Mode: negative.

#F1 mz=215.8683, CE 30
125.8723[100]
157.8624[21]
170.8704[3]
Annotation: Reads as inorganic or metal-containing ion. RT = 1.3 min

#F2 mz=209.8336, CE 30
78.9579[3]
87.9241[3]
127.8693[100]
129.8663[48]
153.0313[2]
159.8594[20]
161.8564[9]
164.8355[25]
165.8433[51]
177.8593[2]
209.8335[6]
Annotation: Reads as inorganic or metal-containing ion. RT = 1.3 min

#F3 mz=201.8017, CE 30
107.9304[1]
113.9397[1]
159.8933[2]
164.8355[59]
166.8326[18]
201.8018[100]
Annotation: Reads as inorganic or metal-containing ion. RT = 1.3 min

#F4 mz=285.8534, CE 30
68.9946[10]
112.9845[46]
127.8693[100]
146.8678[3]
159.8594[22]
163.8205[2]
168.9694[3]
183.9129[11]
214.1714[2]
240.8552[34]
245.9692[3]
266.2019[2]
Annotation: Reads as inorganic or metal-containing ion. RT = 1.3 min

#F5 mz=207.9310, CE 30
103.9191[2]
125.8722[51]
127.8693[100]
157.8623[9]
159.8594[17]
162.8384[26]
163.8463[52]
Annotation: Reads as inorganic or metal-containing ion. The spectrum may be mixed. RT = 1.3 min

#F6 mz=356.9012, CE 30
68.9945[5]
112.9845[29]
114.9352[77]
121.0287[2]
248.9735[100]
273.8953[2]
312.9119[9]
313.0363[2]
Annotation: Reads as inorganic or metal-containing ion. RT = 1.3 min

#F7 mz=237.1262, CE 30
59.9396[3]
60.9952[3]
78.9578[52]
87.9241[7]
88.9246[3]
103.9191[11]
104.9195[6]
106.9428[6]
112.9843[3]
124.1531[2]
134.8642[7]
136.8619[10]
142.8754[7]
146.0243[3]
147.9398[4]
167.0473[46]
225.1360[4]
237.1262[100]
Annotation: Ion C10H22O4P-, likely [M-H]- of C10H23O4P; structure open. RT = 1.3 min

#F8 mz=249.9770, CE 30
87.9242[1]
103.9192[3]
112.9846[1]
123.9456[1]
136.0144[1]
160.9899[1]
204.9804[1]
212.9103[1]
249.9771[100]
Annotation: Reads as inorganic or metal-containing ion. This scan alone may not settle the call. RT = 1.3 min

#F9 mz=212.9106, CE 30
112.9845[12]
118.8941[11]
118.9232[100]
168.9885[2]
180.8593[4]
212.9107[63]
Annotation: Reads as inorganic or metal-containing ion. RT = 1.3 min

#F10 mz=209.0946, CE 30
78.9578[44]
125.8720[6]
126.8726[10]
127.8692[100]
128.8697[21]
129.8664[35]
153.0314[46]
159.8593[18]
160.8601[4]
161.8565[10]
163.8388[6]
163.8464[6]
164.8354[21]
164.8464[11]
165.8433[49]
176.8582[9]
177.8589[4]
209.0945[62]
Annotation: Ion C8H18O4P-, likely [M-H]- of C8H19O4P; structure open. Much of the strong signal is not assigned to this ion. RT = 1.3 min

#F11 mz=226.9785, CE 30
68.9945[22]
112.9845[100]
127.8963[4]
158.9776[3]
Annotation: Reads as inorganic or metal-containing ion. RT = 1.3 min

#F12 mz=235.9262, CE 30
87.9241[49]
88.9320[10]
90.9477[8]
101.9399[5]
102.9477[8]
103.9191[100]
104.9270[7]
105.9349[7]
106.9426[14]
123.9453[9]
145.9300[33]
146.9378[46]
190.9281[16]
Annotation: Reads as inorganic or metal-containing ion. RT = 1.4 min

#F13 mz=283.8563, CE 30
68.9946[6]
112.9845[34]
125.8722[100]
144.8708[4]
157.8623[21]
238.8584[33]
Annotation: Reads as inorganic or metal-containing ion. RT = 1.4 min

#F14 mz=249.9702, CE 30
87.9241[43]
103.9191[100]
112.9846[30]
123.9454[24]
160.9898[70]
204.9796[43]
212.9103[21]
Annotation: Reads as inorganic or metal-containing ion. The spectrum may be mixed. RT = 1.4 min

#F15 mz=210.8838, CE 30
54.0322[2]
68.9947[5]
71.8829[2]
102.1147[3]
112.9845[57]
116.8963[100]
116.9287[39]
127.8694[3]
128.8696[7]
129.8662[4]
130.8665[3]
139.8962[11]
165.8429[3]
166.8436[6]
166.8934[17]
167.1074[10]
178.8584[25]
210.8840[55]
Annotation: Reads as inorganic or metal-containing ion. RT = 1.4 min

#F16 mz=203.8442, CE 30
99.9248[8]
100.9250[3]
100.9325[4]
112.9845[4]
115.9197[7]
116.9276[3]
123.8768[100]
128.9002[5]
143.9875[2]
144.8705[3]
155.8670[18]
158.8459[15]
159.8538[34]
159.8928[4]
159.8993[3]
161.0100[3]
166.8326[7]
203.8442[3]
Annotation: Reads as inorganic or metal-containing ion. RT = 1.4 min

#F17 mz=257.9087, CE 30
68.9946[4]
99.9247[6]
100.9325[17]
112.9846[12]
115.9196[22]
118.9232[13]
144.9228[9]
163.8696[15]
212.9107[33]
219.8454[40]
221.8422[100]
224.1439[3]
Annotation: Reads as inorganic or metal-containing ion. The spectrum may be mixed. RT = 1.4 min

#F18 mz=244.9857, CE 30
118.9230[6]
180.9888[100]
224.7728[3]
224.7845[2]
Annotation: Formula candidates: C10H10ClOS2- (score 0.38, explains 55%). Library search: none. RT = 1.4 min

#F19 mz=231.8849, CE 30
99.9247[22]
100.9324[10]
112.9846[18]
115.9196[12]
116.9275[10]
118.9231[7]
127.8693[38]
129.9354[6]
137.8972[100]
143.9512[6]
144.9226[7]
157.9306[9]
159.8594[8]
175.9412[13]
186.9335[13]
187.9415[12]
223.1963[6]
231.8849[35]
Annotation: Reads as inorganic or metal-containing ion. The spectrum may be mixed. RT = 1.4 min

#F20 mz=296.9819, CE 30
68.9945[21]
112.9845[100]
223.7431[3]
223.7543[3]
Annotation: Reads as inorganic or metal-containing ion. RT = 1.4 min

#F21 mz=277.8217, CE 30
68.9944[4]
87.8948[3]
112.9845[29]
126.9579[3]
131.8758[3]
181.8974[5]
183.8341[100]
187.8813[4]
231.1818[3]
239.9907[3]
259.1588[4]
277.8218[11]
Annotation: Reads as inorganic or metal-containing ion. RT = 1.4 min

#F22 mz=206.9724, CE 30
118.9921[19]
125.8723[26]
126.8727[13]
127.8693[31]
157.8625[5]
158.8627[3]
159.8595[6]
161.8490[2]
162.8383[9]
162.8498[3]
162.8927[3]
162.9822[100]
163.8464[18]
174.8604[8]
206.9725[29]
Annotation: Reads as inorganic or metal-containing ion. RT = 1.4 min

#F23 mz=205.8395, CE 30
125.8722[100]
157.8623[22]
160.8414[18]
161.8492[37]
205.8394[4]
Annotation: Reads as inorganic or metal-containing ion. RT = 1.4 min

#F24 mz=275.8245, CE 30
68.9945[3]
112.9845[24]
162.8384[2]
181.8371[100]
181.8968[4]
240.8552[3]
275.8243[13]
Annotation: Reads as inorganic or metal-containing ion. This scan alone may not settle the call. RT = 1.4 min

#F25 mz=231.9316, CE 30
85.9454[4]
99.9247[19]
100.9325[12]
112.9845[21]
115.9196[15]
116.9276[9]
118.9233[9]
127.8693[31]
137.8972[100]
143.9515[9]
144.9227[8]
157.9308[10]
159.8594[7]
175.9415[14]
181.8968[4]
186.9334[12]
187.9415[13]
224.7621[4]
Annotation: Reads as inorganic or metal-containing ion. RT = 1.4 min

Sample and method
MS platform: Thermo Q Exactive HF-X Orbitrap
Study design: Lipidomics of plasma lipoprotein fractions separated by size exclusion chromatography from transgenic mice carrying human PNPLA3 I148M or wild-type PNPLA3. The aim is to compare triglyceride abundance across VLDL fractions to assess VLDL secretion differences.
Sample: run type: pooled QC; method: reversed phase C30, polarity switching; sec fraction: QC Pool; sample source: Plasma VLDL Fraction; material: Blood (plasma)
Data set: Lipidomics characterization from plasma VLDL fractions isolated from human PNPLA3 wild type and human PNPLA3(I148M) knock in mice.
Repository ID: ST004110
